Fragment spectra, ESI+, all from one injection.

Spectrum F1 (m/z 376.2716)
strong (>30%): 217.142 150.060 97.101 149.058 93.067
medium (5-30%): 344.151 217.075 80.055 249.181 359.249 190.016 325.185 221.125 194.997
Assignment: Unassigned. Retention 5.1 min.

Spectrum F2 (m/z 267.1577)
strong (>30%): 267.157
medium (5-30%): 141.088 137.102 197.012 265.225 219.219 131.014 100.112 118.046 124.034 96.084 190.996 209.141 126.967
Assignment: Ion formula C13H24NaO4+; adduct and structure open. This ion alone may not settle the call. Retention 5.0 min.

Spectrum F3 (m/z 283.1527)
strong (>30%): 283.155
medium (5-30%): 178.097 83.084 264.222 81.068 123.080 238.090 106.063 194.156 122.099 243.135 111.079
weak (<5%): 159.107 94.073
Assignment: Small ions: 123.080 C8H11O+. Retention 5.0 min.

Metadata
Organism: Homo sapiens
Mass spectrometer: maXis
Preparation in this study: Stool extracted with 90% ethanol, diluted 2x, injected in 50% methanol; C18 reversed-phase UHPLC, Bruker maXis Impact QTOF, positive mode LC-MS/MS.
Cesarean delivery: No
Treatment: antibiotic use: <1 month
Clinical group: rotavirus vaccine responder
Material: stool
Extract: 90% ethanol
Dataset: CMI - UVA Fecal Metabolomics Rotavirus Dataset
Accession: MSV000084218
